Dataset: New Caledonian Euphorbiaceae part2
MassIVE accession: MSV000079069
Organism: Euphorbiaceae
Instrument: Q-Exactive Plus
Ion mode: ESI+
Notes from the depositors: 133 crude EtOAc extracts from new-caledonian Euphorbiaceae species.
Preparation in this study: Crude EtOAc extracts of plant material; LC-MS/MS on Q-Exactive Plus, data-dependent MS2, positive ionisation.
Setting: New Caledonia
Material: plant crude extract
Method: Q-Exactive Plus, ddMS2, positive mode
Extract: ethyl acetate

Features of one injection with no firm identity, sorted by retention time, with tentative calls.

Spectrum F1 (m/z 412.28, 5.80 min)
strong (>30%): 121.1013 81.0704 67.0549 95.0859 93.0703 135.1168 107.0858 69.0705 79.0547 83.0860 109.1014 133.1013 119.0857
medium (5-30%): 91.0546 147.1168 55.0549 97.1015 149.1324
Best ion formula, uncertain: C23H39O6+. What was isolated is the M+1 isotope of that ion.

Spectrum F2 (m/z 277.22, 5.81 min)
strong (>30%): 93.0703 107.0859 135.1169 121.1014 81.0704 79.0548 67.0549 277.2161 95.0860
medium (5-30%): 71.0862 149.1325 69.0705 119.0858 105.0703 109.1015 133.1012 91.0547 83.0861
Low-mass fragments fit 71.0862 C5H11+, 69.0705 C5H9+, 67.0549 C5H7+. No formula scored well. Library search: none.

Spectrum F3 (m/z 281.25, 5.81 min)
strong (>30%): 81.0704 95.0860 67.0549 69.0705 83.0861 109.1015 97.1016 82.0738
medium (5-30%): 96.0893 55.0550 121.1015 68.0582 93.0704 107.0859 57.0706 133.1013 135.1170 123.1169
Low-mass fragments fit 93.0704 C7H9+, 83.0861 C6H11+, 81.0704 C6H9+, 69.0705 C5H9+, 67.0549 C5H7+, 57.0706 C4H9+, 55.0550 C4H7+. No formula scored well. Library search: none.

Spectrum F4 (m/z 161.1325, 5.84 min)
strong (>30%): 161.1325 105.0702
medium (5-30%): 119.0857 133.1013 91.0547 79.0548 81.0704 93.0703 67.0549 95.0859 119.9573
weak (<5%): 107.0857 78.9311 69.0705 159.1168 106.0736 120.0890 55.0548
Low-mass fragments fit 133.1013 C10H13+, 119.0857 C9H11+, 105.0702 C8H9+, 93.0703 C7H9+, 91.0547 C7H7+, 81.0704 C6H9+, 79.0548 C6H7+, 67.0549 C5H7+. No formula scored well. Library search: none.

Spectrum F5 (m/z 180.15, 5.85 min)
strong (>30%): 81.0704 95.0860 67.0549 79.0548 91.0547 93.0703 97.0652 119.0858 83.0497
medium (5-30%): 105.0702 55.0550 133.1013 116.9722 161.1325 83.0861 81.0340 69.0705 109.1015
Low-mass fragments fit 119.0858 C9H11+, 105.0702 C8H9+, 95.0860 C7H11+, 93.0703 C7H9+, 91.0547 C7H7+, 81.0704 C6H9+, 79.0548 C6H7+, 67.0549 C5H7+. No formula scored well. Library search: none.

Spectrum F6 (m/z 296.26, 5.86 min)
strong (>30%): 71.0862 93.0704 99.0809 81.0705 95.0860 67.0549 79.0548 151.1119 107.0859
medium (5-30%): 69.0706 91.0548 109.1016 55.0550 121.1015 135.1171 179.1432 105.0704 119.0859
Low-mass fragments fit 107.0859 C8H11+, 95.0860 C7H11+, 93.0704 C7H9+, 81.0705 C6H9+, 79.0548 C6H7+, 71.0862 C5H11+, 69.0706 C5H9+, 67.0549 C5H7+. No formula scored well. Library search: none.

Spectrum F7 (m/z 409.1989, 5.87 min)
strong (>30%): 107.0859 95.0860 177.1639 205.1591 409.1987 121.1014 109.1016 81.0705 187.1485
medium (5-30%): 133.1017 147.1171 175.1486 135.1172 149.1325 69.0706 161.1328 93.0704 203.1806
Low-mass fragments fit 149.1325 C11H17+, 147.1171 C11H15+, 135.1172 C10H15+, 133.1017 C10H13+, 109.1016 C8H13+, 107.0859 C8H11+, 95.0860 C7H11+, 81.0705 C6H9+. No formula scored well. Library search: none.

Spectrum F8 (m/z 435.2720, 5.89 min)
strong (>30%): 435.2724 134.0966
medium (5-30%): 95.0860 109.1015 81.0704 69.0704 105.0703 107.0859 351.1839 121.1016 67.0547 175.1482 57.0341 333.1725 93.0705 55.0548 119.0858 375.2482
Low-mass fragments fit 134.0966 C9H12N+, 109.1015 C8H13+, 107.0859 C8H11+, 105.0703 C8H9+, 95.0860 C7H11+, 81.0704 C6H9+, 69.0704 C5H9+, 67.0547 C5H7+. No formula scored well. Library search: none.

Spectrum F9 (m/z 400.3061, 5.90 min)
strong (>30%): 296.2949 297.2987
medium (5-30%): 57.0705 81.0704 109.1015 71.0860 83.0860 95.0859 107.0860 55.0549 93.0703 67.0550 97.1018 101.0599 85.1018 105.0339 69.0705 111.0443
Low-mass fragments fit 109.1015 C8H13+, 107.0860 C8H11+, 95.0859 C7H11+, 83.0860 C6H11+, 81.0704 C6H9+, 71.0860 C5H11+, 57.0705 C4H9+, 55.0549 C4H7+. No formula scored well. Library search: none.

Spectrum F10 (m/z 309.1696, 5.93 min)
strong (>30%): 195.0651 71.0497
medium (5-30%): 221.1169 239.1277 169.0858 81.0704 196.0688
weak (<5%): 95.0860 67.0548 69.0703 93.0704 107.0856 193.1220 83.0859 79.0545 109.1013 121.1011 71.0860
Low-mass fragments fit 81.0704 C6H9+, 71.0497 C4H7O+. No formula scored well. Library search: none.

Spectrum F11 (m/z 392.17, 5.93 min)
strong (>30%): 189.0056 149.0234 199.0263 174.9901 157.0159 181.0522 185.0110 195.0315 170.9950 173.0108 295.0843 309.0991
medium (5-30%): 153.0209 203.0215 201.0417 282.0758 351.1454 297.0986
Likely metal adduct ion.

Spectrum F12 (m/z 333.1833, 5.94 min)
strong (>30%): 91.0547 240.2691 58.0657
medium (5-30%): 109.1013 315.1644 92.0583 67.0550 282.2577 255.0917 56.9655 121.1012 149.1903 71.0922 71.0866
Low-mass fragments fit 109.1013 C8H13+, 91.0547 C7H7+, 71.0866 C5H11+, 67.0550 C5H7+, 58.0657 C3H8N+. No formula scored well. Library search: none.

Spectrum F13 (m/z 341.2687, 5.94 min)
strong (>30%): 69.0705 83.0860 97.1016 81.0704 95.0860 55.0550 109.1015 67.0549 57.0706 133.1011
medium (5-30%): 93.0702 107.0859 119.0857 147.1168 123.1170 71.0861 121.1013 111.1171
Low-mass fragments fit 109.1015 C8H13+, 97.1016 C7H13+, 95.0860 C7H11+, 83.0860 C6H11+, 81.0704 C6H9+, 69.0705 C5H9+, 67.0549 C5H7+, 55.0550 C4H7+. No formula scored well. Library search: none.

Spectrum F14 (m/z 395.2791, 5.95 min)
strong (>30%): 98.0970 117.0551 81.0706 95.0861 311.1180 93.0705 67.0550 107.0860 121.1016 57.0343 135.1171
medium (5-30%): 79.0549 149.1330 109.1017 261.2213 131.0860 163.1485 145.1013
Low-mass fragments fit 117.0551 C5H9O3+, 107.0860 C8H11+, 98.0970 C6H12N+, 95.0861 C7H11+, 93.0705 C7H9+, 81.0706 C6H9+, 67.0550 C5H7+, 57.0343 C3H5O+. No formula scored well. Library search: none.

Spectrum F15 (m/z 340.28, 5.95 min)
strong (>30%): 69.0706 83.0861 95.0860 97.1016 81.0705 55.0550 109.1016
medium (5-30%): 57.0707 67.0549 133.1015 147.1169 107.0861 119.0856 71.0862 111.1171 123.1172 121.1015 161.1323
Low-mass fragments fit 109.1016 C8H13+, 97.1016 C7H13+, 95.0860 C7H11+, 83.0861 C6H11+, 81.0705 C6H9+, 69.0706 C5H9+, 57.0707 C4H9+, 55.0550 C4H7+. No formula scored well. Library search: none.
